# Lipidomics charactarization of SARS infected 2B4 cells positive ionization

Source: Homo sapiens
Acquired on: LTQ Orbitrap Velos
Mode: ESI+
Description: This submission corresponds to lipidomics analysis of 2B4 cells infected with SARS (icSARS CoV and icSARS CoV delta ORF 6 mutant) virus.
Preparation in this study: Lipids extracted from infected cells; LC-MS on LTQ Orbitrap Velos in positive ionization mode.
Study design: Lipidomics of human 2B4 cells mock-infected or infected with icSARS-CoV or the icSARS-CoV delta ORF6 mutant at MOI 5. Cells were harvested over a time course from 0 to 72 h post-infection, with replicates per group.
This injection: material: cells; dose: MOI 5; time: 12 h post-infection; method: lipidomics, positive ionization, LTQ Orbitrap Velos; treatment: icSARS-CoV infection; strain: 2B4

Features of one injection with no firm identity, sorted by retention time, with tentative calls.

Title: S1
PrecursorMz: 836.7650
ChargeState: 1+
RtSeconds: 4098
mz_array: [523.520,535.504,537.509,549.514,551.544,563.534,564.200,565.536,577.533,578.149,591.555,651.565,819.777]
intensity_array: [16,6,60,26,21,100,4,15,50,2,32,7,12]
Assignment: The ion is C52H102NO6+. This scan alone may not settle the call.

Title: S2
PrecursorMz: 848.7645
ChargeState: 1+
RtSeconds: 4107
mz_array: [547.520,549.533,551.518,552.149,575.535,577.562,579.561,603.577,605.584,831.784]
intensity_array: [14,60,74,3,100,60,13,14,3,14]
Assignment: The ion is C53H102NO6+. This scan alone may not settle the call.

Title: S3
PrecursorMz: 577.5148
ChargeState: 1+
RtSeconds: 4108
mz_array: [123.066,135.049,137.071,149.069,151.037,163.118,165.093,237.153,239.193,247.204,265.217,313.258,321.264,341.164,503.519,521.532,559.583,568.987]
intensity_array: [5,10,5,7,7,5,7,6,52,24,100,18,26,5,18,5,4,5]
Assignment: Best ion formula, uncertain: C37H69O4+. This scan alone may not settle the call.

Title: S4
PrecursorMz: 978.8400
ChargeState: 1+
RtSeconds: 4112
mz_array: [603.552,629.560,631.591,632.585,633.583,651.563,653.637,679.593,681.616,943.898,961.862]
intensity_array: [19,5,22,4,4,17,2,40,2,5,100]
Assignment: Best ion formula, uncertain: C63H112NO6+. This scan alone may not settle the call. Much of the strong signal is not assigned to this ion.

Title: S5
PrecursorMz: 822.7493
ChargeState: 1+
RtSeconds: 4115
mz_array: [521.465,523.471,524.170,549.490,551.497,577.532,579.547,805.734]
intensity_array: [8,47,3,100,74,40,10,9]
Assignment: The ion is C51H100NO6+. This scan alone may not settle the call.

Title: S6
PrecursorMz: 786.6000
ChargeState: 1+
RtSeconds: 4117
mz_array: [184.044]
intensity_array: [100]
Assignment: Best ion formula, uncertain: C44H85NO8P+.

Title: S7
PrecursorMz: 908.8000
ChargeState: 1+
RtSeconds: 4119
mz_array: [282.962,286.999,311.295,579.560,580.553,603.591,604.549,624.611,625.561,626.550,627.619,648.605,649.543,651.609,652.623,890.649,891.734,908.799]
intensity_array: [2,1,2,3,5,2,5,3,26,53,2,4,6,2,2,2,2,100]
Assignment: Best ion formula, uncertain: C59H106NO5+. This scan alone may not settle the call.

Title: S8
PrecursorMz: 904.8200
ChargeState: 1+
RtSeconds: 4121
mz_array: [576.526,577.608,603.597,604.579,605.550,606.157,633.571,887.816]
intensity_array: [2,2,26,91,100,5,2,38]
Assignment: The ion is C57H108NO6+. What was isolated is the M+2 isotope of that ion.

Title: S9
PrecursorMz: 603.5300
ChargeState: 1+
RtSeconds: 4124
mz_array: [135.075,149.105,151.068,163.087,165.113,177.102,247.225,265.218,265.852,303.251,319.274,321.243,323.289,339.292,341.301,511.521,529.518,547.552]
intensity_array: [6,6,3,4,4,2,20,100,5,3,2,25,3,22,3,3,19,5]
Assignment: Best ion formula, uncertain: C39H71O4+.

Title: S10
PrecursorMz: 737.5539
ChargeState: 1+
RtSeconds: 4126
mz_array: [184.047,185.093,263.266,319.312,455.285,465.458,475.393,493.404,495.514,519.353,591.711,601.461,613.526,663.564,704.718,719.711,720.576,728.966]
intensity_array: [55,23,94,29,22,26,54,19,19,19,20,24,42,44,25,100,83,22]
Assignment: Best ion formula, uncertain: C42H78N2O6P+. This scan alone may not settle the call.

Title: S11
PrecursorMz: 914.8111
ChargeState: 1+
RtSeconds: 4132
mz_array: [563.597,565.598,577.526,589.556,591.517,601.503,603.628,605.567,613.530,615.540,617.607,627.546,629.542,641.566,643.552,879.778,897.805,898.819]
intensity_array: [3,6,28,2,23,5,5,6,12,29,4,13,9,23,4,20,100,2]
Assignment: The ion is C58H108NO6+.

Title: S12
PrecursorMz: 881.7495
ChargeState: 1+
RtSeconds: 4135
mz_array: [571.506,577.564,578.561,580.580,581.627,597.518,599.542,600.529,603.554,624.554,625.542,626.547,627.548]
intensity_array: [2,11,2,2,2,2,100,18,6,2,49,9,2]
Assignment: The ion is C55H102NaO6+. This scan alone may not settle the call.

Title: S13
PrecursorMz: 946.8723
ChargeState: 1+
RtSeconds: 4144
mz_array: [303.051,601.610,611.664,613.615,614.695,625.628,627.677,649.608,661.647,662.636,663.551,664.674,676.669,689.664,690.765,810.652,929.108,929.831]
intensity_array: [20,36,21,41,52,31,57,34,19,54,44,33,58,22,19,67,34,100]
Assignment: Best ion formula, uncertain: C60H116NO6+.

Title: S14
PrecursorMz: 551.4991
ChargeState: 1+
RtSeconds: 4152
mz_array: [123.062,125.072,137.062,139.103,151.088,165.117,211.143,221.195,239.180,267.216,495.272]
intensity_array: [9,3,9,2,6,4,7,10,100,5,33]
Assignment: The ion is C35H67O4+. This scan alone may not settle the call.

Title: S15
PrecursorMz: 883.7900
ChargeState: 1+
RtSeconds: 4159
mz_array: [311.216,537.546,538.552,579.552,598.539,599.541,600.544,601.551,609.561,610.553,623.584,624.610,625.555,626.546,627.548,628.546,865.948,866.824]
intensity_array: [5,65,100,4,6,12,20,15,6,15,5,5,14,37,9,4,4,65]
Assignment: Best ion formula, uncertain: C57H104NO5+. What was isolated is the M+1 isotope of that ion. Estimated probability 0.63.

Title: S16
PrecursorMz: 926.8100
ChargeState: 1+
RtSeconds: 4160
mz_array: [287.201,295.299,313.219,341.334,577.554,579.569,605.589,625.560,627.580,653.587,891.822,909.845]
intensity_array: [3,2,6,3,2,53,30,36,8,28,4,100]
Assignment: Best ion formula, uncertain: C59H108NO6+. This scan alone may not settle the call.

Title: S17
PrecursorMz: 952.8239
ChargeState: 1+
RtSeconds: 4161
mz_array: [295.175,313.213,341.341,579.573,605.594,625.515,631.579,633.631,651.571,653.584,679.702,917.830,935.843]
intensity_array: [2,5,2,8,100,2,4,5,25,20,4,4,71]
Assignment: Best ion formula, uncertain: C61H110NO6+. This scan alone may not settle the call.

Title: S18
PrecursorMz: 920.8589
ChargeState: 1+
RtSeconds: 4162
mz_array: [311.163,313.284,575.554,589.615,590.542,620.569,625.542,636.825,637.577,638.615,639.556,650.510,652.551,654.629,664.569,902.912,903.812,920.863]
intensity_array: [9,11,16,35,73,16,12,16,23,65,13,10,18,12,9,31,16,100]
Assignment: Best ion formula, uncertain: C58H114NO6+.

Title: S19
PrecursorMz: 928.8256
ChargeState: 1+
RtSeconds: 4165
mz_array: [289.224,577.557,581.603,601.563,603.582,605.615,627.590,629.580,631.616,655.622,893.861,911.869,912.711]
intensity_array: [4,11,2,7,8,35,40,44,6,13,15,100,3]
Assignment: Best ion formula, uncertain: C59H110NO6+. This scan alone may not settle the call.

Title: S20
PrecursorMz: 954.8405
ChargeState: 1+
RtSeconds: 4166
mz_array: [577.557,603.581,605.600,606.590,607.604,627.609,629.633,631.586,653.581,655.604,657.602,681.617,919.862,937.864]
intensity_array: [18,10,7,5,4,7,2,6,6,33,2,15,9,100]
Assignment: Best ion formula, uncertain: C61H112NO6+. Much of the strong signal is not assigned to this ion.

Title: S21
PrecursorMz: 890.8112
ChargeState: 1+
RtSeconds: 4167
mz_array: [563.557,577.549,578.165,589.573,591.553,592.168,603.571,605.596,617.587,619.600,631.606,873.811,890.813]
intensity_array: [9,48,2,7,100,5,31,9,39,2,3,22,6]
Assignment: The ion is C56H108NO6+. This scan alone may not settle the call.

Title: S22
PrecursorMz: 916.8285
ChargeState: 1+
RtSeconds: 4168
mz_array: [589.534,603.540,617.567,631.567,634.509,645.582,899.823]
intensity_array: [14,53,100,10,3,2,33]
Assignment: Best ion formula, uncertain: C58H110NO6+. Likely class: Glycerolipids. Estimated probability 0.87.
Peak formulas, by exact mass: 899.823: C58H109NO5+• | 617.567: C37H77O6+

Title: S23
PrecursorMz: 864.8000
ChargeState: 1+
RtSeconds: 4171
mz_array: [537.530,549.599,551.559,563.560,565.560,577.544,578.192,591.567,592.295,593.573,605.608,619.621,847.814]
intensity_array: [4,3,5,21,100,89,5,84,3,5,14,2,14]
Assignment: Best ion formula, uncertain: C54H106NO6+.

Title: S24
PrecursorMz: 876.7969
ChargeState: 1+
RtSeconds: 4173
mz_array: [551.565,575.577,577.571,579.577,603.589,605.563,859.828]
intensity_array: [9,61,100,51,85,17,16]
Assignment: The ion is C55H106NO6+. This scan alone may not settle the call.

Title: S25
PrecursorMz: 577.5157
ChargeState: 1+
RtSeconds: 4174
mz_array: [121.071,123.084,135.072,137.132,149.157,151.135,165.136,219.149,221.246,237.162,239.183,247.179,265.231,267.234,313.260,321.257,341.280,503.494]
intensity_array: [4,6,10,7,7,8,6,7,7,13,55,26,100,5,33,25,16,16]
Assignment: The ion is C37H69O4+. This scan alone may not settle the call.
